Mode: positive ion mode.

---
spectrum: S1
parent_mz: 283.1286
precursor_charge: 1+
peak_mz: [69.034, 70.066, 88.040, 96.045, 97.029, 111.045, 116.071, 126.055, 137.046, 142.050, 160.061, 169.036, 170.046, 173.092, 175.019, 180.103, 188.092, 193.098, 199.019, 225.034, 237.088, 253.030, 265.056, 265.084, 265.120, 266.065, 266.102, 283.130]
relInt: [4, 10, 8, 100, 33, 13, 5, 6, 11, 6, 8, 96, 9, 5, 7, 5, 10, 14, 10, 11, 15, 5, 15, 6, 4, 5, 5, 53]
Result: Tentative composition C13H19N2O5+. This ion alone may not settle the call. Retention 3.3 min.
Fragment ions: 283.130 precursor; 265.120 C13H17N2O4+; 237.088 C11H13N2O4+; 193.098 C10H13N2O2+; 188.092 C8H14NO4+; 180.103 C10H14NO2+; 173.092 C7H13N2O3+; 170.046 C7H8NO4+; 160.061 C6H10NO4+; 142.050 C6H8NO3+; 137.046 C4H9O5+; 126.055 C6H8NO2+; 116.071 C5H10NO2+; 111.045 C6H7O2+; 97.029 C5H5O2+; 96.045 C5H6NO+; 88.040 C3H6NO2+; 70.066 C4H8N+; 69.034 C4H5O+

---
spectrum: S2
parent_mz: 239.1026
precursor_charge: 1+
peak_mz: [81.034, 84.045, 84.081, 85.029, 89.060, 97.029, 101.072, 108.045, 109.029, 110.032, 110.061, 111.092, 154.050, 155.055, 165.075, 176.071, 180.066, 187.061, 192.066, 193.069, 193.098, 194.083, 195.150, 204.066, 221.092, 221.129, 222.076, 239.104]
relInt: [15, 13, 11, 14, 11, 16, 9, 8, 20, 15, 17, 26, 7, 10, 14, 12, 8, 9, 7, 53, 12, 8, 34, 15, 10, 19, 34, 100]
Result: Likely formula C11H14N2O4 ([M+H]+, ion C11H15N2O4+). Retention 3.3 min.
Fragment ions: 239.104 precursor; 222.076 C11H12NO4+; 204.066 C11H10NO3+; 194.083 C10H12NO3+; 193.098 C10H13N2O2+; 192.066 C10H10NO3+; 180.066 C9H10NO3+; 176.071 C10H10NO2+; 154.050 C7H8NO3+; 111.092 C6H11N2+; 110.061 C6H8NO+; 109.029 C6H5O2+; 108.045 C6H6NO+; 101.072 C4H9N2O+; 97.029 C5H5O2+; 89.060 C4H9O2+; 85.029 C4H5O2+; 84.081 C5H10N+; 84.045 C4H6NO+; 81.034 C5H5O+

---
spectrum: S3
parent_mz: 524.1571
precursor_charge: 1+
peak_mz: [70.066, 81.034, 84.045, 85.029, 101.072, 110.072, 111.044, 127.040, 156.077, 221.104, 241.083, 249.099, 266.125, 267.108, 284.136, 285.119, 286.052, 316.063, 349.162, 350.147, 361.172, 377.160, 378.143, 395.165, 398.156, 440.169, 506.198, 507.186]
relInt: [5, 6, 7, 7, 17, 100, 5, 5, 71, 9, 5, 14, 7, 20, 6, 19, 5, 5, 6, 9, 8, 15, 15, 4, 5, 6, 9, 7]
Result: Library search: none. Formula candidates: C23H27N5NaO6S+ (92% of fragment height). Fragments with one fitting formula: 156.077 C6H10N3O2+, 111.044 C6H7O2+, 110.072 C5H8N3+, 101.072 C4H9N2O+, 85.029 C4H5O2+, 84.045 C4H6NO+, 81.034 C5H5O+, 70.066 C4H8N+. Often a marker: 110.072 (histidine immonium); isomers are possible. Retention 3.3 min.

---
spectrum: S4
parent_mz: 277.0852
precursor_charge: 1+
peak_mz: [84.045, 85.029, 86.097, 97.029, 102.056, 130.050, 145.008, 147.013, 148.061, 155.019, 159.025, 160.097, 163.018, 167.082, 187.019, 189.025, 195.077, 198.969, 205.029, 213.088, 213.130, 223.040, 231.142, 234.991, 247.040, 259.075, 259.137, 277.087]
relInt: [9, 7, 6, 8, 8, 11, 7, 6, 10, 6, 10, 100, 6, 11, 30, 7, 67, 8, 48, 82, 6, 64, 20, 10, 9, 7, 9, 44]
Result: Tentative composition C10H17N2O5S+. Retention 3.4 min.
Fragment ions: 277.087 precursor; 223.040 C6H11N2O5S+; 213.088 C9H13N2O4+; 205.029 C6H9N2O4S+; 195.077 C9H11N2O3+; 187.019 C6H7N2O3S+; 167.082 C8H11N2O2+; 163.018 C4H7N2O3S+; 160.097 C7H14NO3+; 148.061 C5H10NO4+; 145.008 C4H5N2O2S+; 130.050 C5H8NO3+; 102.056 C4H8NO2+; 97.029 C5H5O2+; 86.097 C5H12N+; 85.029 C4H5O2+; 84.045 C4H6NO+

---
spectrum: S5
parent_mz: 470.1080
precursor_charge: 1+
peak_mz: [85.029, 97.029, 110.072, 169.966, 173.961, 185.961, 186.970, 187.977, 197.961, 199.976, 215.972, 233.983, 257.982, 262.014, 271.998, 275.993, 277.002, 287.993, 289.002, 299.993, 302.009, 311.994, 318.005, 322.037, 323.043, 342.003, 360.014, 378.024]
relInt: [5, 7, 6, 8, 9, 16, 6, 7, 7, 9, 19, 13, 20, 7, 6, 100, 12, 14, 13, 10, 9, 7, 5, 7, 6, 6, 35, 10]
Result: Probably not a sample metabolite as such: iron adduct ion, FeC16H30O12+. Retention 3.4 min.

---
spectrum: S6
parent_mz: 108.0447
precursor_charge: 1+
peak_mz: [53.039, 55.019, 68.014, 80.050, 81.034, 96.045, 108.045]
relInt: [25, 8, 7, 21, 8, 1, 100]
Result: Tentative composition C6H6NO+. Retention 3.4 min.
Candidates for C6H7NO2 [M+H-H2O]+, with the chance of each: 3-amino-4-hydroxycyclohexa-2,5-dien-1-one, NC1=CC(=O)C=CC1O 17%; 6-(hydroxymethyl)pyridin-3-ol, OCc1ccc(O)cn1 7%; 2-(hydroxymethyl)-3H-pyridin-4-one, O=C1C=CN=C(CO)C1 5%; none of these 71%
Fragment ions: 108.045 precursor; 81.034 C5H5O+; 80.050 C5H6N+; 68.014 C3H2NO+; 55.019 C3H3O+; 53.039 C4H5+

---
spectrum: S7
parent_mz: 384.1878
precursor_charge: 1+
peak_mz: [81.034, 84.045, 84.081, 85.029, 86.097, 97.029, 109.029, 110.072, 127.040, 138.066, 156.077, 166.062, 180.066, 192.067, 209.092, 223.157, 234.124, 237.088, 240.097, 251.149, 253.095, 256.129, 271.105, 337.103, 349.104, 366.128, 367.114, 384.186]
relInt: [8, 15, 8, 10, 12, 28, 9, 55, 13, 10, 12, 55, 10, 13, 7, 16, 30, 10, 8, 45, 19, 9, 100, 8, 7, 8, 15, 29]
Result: Tentative composition C16H26N5O6+. Retention 3.4 min.
Fragment ions: 384.186 precursor; 271.105 C10H15N4O5+; 253.095 C10H13N4O4+; 251.149 C11H23O6+; 237.088 C11H13N2O4+; 234.124 C12H16N3O2+; 223.157 C11H19N4O+; 209.092 C10H13N2O3+; 192.067 C10H10NO3+; 180.066 C9H10NO3+; 166.062 C7H8N3O2+; 156.077 C6H10N3O2+; 138.066 C6H8N3O+; 127.040 C6H7O3+; 110.072 C5H8N3+; 109.029 C6H5O2+; 97.029 C5H5O2+; 86.097 C5H12N+; 85.029 C4H5O2+; 84.081 C5H10N+; 84.045 C4H6NO+; 81.034 C5H5O+

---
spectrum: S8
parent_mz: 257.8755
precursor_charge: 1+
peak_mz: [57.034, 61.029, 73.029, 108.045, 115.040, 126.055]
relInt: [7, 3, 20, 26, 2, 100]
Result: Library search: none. No confident formula. Retention 3.4 min.

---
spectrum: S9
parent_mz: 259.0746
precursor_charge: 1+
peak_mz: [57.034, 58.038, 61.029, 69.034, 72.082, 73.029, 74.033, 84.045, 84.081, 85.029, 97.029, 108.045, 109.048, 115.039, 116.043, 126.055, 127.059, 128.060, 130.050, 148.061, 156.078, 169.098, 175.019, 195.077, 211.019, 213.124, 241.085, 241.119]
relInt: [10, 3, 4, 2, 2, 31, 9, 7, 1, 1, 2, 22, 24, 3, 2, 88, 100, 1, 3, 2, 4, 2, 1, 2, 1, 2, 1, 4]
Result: Tentative composition C10H15N2O4S+. This spectrum alone may not be enough to confirm it. Retention 3.4 min.
Fragment ions: 127.059 C7H11S+; 126.055 C6H8NO2+; 108.045 C6H6NO+; 84.045 C4H6NO+; 73.029 C3H5O2+; 61.029 C2H5O2+; 57.034 C3H5O+

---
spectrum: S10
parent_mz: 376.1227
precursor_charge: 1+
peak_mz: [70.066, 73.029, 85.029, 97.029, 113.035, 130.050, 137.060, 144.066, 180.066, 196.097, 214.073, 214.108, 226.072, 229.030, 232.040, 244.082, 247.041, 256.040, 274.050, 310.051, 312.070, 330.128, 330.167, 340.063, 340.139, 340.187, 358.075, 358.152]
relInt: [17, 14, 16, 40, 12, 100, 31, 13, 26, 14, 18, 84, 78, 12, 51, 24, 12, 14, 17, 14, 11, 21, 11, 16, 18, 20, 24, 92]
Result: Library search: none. No confident formula. Precursor loses C5H8O4 to 244.082. Fragments with one fitting formula: 144.066 C6H10NO3+, 130.050 C5H8NO3+, 113.035 C4H5N2O2+, 97.029 C5H5O2+, 85.029 C4H5O2+, 73.029 C3H5O2+. Retention 3.4 min.

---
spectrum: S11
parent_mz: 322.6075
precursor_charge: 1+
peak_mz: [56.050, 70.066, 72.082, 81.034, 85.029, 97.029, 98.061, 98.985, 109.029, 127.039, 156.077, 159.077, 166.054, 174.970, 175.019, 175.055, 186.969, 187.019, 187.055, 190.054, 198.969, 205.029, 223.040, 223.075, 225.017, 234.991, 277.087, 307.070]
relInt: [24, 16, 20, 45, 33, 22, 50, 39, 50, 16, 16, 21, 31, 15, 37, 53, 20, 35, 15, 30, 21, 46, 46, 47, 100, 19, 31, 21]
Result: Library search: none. No confident formula. Fragments with one fitting formula: 109.029 C6H5O2+, 98.061 C5H8NO+, 97.029 C5H5O2+, 85.029 C4H5O2+, 81.034 C5H5O+, 72.082 C4H10N+, 70.066 C4H8N+, 56.050 C3H6N+. Often a marker: 70.066 (proline immonium); isomers are possible. Retention 3.4 min.

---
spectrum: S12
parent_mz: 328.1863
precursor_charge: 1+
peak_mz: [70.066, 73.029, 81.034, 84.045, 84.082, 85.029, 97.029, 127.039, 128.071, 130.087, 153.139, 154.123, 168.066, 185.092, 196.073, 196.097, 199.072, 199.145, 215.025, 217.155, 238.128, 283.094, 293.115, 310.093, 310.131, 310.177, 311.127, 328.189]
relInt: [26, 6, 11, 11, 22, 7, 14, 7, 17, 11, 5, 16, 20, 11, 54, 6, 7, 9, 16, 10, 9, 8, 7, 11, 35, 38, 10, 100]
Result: Tentative composition C15H26N3O5+. Retention 3.4 min.
Fragment ions: 328.189 precursor; 310.177 C15H24N3O4+; 217.155 C10H21N2O3+; 199.145 C10H19N2O2+; 199.072 C8H11N2O4+; 196.097 C10H14NO3+; 196.073 C8H10N3O3+; 185.092 C8H13N2O3+; 168.066 C8H10NO3+; 154.123 C9H16NO+; 153.139 C9H17N2+; 130.087 C6H12NO2+; 128.071 C6H10NO2+; 127.039 C6H7O3+; 97.029 C5H5O2+; 85.029 C4H5O2+; 84.082 C5H10N+; 84.045 C4H6NO+; 81.034 C5H5O+; 73.029 C3H5O2+; 70.066 C4H8N+

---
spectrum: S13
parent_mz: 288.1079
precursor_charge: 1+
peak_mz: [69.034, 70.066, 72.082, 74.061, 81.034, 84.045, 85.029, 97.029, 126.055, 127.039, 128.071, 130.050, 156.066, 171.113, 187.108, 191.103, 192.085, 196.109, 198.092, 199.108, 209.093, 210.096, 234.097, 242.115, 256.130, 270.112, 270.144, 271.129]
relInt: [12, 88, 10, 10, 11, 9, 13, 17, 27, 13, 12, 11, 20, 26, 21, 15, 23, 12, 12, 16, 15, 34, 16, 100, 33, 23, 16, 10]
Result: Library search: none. No confident formula. Precursor loses C5H8O4 to 156.066, C6H10O5 to 126.055, C8H13NO5 to 85.029. Fragments with one fitting formula: 130.050 C5H8NO3+, 128.071 C6H10NO2+, 127.039 C6H7O3+, 126.055 C6H8NO2+, 97.029 C5H5O2+, 85.029 C4H5O2+, 84.045 C4H6NO+, 81.034 C5H5O+, 74.061 C3H8NO+, 72.082 C4H10N+, 70.066 C4H8N+, 69.034 C4H5O+. Often a marker: 70.066 (proline immonium); isomers are possible. Retention 3.4 min.

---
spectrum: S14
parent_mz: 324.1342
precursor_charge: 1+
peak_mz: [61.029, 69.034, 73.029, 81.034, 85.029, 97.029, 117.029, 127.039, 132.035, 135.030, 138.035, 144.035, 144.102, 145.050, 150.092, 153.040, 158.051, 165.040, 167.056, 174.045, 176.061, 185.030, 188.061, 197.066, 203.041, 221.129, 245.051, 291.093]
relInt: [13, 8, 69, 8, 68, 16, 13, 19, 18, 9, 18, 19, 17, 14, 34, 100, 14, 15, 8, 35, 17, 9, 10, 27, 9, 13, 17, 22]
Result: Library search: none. No confident formula. Fragments with one fitting formula: 150.092 C9H12NO+, 145.050 C6H9O4+, 144.102 C7H14NO2+, 135.030 C5H3N4O+, 127.039 C6H7O3+, 97.029 C5H5O2+, 85.029 C4H5O2+, 81.034 C5H5O+, 73.029 C3H5O2+, 69.034 C4H5O+. Retention 3.4 min.

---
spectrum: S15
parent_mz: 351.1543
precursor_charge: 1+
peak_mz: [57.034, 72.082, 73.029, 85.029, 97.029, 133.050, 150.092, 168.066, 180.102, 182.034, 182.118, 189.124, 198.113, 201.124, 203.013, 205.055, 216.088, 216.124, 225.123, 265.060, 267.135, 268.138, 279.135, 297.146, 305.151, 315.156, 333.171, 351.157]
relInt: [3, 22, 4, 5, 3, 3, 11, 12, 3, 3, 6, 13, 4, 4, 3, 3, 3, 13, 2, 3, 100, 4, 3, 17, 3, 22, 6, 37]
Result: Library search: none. Formula candidates: C17H23N2O6+ (78% of fragment height). Top candidate: [M+H]+ of C17H22N2O6. Assuming C17H23N2O6+: peaks explained: 297.146 C14H21N2O5+, 267.135 C13H19N2O4+, 216.124 C10H18NO4+, 201.124 C9H17N2O3+, 198.113 C10H16NO3+, 189.124 C8H17N2O3+, 182.118 C10H16NO2+, 168.066 C8H10NO3+, 150.092 C9H12NO+, 85.029 C4H5O2+, 73.029 C3H5O2+, 72.082 C4H10N+. Retention 3.4 min.

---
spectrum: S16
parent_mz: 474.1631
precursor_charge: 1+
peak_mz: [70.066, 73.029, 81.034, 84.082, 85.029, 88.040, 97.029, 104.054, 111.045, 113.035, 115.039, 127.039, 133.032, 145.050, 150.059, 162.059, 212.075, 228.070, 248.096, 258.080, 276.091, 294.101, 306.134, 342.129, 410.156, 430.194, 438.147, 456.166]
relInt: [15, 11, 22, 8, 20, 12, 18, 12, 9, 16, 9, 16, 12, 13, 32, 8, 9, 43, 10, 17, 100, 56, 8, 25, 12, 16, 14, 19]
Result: Likely formula C17H31NO12S ([M+H]+, ion C17H32NO12S+). Retention 3.4 min.
Fragment ions: 430.194 C16H32NO12+; 306.134 C16H20NO5+; 276.091 C11H18NO5S+; 258.080 C11H16NO4S+; 248.096 C10H18NO4S+; 228.070 C10H14NO3S+; 212.075 C10H14NO2S+; 162.059 C6H12NO2S+; 150.059 C5H12NO2S+; 145.050 C6H9O4+; 133.032 C5H9O2S+; 127.039 C6H7O3+; 115.039 C5H7O3+; 111.045 C6H7O2+; 104.054 C4H10NS+; 97.029 C5H5O2+; 88.040 C3H6NO2+; 85.029 C4H5O2+; 84.082 C5H10N+; 81.034 C5H5O+; 73.029 C3H5O2+; 70.066 C4H8N+

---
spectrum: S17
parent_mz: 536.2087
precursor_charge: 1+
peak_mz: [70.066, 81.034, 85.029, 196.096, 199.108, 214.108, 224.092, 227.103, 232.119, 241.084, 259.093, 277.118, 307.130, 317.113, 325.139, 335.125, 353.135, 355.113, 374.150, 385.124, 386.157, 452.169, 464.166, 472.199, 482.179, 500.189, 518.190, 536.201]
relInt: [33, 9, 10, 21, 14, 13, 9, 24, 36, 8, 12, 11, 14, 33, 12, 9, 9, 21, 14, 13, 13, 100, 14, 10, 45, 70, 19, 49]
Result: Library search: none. No confident formula. Precursor loses 2 H2O to 500.189, 3 H2O to 482.179. Fragments with one fitting formula: 85.029 C4H5O2+, 81.034 C5H5O+, 70.066 C4H8N+. Often a marker: 70.066 (proline immonium); isomers are possible. Retention 3.4 min.

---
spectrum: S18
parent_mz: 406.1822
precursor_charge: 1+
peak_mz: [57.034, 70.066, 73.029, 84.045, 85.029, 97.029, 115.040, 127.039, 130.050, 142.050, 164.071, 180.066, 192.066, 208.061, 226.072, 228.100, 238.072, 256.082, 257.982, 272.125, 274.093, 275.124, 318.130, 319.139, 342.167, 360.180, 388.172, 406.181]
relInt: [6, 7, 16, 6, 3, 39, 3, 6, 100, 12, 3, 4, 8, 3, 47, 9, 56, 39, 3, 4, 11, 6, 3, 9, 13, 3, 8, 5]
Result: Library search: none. No confident formula. Fragments with one fitting formula: 142.050 C6H8NO3+, 130.050 C5H8NO3+, 127.039 C6H7O3+, 97.029 C5H5O2+, 84.045 C4H6NO+, 73.029 C3H5O2+, 70.066 C4H8N+. Retention 3.4 min.

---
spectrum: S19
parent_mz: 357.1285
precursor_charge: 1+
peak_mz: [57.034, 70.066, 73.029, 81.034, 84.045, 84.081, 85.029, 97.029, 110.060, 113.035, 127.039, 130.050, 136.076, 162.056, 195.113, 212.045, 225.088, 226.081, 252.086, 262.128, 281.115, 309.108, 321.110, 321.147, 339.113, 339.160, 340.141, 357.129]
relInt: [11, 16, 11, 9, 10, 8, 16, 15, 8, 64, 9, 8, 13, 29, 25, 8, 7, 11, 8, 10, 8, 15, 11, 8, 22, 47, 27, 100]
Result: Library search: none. No confident formula. Precursor loses 2 H2O to 321.110, C5H8O4 to 225.088. Fragments with one fitting formula: 136.076 C8H10NO+, 130.050 C5H8NO3+, 127.039 C6H7O3+, 113.035 C4H5N2O2+, 110.060 C6H8NO+, 97.029 C5H5O2+, 85.029 C4H5O2+, 84.081 C5H10N+, 84.045 C4H6NO+, 81.034 C5H5O+, 73.029 C3H5O2+, 70.066 C4H8N+, 57.034 C3H5O+. Often a marker: 136.076 (tyrosine immonium), 84.045 (glutamate or glutamine fragment), 70.066 (proline immonium); isomers are possible. Retention 3.4 min.

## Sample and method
Source given for the study: cereal vinegar sediment (food)
Instrument: Q Exactive HF-X
Study design: Untargeted LC-MS/MS profiling of the metabolite composition of cereal vinegar sediment, a precipitate from traditional grain vinegar. Runs are replicate extracts of the same sediment in positive mode; the hepatoprotective mouse study is not part of these runs.
Extract: 80% methanol
Method: positive mode, HSS T3, Q Exactive HF-X
Material: cereal vinegar sediment
Title: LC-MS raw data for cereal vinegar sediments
